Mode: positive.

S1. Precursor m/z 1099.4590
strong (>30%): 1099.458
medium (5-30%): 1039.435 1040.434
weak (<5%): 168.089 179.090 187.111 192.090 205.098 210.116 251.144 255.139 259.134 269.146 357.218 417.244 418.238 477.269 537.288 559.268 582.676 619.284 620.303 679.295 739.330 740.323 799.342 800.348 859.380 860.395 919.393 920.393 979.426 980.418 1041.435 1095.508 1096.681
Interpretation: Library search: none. No formula scored well. Neutral losses: C2H4O2 to 1039.435, C6H12O6 to 919.393. tR 5.4 min.

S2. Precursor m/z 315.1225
strong (>30%): 149.060 [C9H9O2+]
medium (5-30%): 105.033 [C7H5O+] 150.063
weak (<5%): 106.037
Interpretation: [M+H]+ of C18H18O5; best candidate, uncertain: Diethylene glycol dibenzoate, O=C(OCCOCCOC(=O)c1ccccc1)c1ccccc1. tR 5.3 min.
Candidates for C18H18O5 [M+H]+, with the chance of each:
Diethylene glycol dibenzoate, O=C(OCCOCCOC(=O)c1ccccc1)c1ccccc1, p=0.62
not listed, p=0.38

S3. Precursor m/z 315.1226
strong (>30%): 149.060 [C9H9O2+]
medium (5-30%): 105.033 [C7H5O+] 150.063
Interpretation: [M+H]+ of C18H18O5; best candidate, uncertain: Diethylene glycol dibenzoate, O=C(OCCOCCOC(=O)c1ccccc1)c1ccccc1. tR 5.3 min.
Candidates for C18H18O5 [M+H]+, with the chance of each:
Diethylene glycol dibenzoate, O=C(OCCOCCOC(=O)c1ccccc1)c1ccccc1, p=0.62
not listed, p=0.38

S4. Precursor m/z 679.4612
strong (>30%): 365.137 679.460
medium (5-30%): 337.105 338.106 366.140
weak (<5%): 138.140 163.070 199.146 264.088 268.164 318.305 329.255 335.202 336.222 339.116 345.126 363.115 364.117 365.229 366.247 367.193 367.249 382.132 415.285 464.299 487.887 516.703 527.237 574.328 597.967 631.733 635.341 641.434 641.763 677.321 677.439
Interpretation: Tentative composition C33H68NaO12+. Another ion of the same compound would help confirm this. tR 5.2 min.

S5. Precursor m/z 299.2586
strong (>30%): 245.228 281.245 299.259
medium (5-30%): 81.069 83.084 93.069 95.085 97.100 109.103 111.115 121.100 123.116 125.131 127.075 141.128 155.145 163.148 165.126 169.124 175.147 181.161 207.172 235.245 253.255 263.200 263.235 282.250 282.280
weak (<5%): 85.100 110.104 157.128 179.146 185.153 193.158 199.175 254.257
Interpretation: Ion formula C18H35O3+; adduct and structure open. This scan alone may not settle the call. tR 5.5 min.

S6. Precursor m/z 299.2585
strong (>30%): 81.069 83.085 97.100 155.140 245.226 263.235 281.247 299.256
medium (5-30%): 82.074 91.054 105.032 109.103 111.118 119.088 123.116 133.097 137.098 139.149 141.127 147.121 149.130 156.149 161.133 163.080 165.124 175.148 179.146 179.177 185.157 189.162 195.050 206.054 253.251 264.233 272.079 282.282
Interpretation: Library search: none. No formula scored well. Neutral losses: H2O to 281.247, 3 H2O to 245.226. Low-mass fragments fit 123.116 C9H15+, 91.054 C7H7+, 83.085 C6H11+, 81.069 C6H9+. tR 5.3 min.

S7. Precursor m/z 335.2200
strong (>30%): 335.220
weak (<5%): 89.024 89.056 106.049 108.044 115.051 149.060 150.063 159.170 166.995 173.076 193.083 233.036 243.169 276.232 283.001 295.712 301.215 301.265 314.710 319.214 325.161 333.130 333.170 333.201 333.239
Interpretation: Ion formula C18H32NaO4+; adduct and structure open. This scan alone may not settle the call. tR 5.2 min.

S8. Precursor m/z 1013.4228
strong (>30%): 1013.421 [C46H70NaO23+ precursor]
medium (5-30%): 619.227 [C20H43O21+] 953.407
weak (<5%): 145.103 169.098 194.108 [C15H14+•] 227.137 231.122 [C11H19O5+] 273.162 [C21H21+] 311.113 [C15H19O7+] 331.204 391.226 451.242 [C35H31+] 452.255 [C28H36O5+•] 469.050 533.253 593.277 621.234 [C25H42NaO16+] 623.350 [C26H55O16+] 625.361 653.288 [C25H49O19+] 703.396 703.431 704.443 [C38H65NaO10+•] 713.309 [C27H53O21+] 773.344 [C33H57O20+] 774.334 833.358 [C40H58NaO17+] 893.378 894.381 [C42H63NaO19+•] 954.409 955.413 1009.479 1010.452 1011.472 1011.532
Interpretation: Tentative composition C46H70NaO23+. This scan alone may not settle the call. tR 5.2 min.

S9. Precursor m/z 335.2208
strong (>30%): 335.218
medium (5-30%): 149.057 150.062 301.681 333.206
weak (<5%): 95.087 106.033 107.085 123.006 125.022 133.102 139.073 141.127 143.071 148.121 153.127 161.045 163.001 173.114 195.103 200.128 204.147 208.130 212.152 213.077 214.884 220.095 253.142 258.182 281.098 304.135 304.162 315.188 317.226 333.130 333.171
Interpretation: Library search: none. No formula scored well. Low-mass fragments fit 153.127 C10H17O+, 141.127 C9H17O+, 107.085 C8H11+. tR 5.2 min.

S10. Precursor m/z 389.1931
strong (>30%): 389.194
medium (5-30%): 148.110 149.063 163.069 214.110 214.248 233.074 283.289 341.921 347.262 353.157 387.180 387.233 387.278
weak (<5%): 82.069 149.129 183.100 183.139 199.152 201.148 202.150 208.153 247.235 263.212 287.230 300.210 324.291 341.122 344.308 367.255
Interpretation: Tentative composition C20H30NaO6+. tR 5.4 min.

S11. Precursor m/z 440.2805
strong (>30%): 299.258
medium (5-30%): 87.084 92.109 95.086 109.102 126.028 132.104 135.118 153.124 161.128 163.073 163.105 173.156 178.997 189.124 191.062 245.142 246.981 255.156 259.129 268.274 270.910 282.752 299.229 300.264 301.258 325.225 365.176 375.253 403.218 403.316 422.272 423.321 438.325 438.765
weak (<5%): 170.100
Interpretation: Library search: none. No formula scored well. Low-mass fragments fit 161.128 C7H17N2O2+, 109.102 C8H13+. tR 5.2 min.

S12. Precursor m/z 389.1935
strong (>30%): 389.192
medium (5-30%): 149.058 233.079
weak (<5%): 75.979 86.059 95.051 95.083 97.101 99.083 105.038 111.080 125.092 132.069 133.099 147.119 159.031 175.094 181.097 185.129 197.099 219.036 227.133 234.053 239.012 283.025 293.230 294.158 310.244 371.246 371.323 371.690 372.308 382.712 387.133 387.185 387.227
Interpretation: Tentative composition C20H30NaO6+. tR 5.4 min.

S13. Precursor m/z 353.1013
strong (>30%): 233.079 [C11H14NaO4+] 353.100 [C18H18NaO6+ precursor]
medium (5-30%): 234.081
weak (<5%): 79.056 95.085 125.065 149.061 161.021 177.153 217.203 232.067 235.088 261.226 335.189 351.216
Interpretation: Likely formula C18H18O6 ([M+Na]+, ion C18H18NaO6+). tR 5.4 min.
Candidates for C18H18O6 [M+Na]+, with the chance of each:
O=C(OCCOCCOC(=O)c1ccccc1O)c1ccccc1 (in silico), p=0.19
not listed, p=0.81

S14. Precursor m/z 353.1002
strong (>30%): 233.079 [C11H14NaO4+] 353.100 [C18H18NaO6+ precursor]
medium (5-30%): 234.082
weak (<5%): 93.074 109.061 117.070 123.006 125.086 136.993 143.084 145.109 147.123 149.132 153.120 163.110 164.995 173.131 201.167 211.150 227.133 230.070 236.758 237.224 253.013 257.224 260.220 261.219 269.189 270.265 271.060 280.971 324.166 335.216 337.198 351.136 351.210
Interpretation: Likely formula C18H18O6 ([M+Na]+, ion C18H18NaO6+). This scan alone may not settle the call. tR 5.5 min.
Candidates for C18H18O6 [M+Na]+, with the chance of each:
O=C(OCCOCCOC(=O)c1ccccc1O)c1ccccc1 (in silico), p=0.18
not listed, p=0.82

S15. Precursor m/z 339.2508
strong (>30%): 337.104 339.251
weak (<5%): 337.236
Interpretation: Tentative composition C18H36NaO4+. Some main peaks are unassigned, so the spectrum may be mixed. tR 5.5 min.

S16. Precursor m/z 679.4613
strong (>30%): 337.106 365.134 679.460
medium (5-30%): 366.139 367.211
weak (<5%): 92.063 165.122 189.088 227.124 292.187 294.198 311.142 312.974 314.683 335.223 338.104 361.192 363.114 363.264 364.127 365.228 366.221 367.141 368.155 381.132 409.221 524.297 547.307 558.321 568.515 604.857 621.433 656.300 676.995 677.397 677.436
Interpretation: Tentative composition C33H68NaO12+. Another ion of the same compound would help confirm this. tR 5.2 min.

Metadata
Organism or sample type: Homo sapiens
Acquired on: maXis
Material: feces
Title: Danone fermentation study
MassIVE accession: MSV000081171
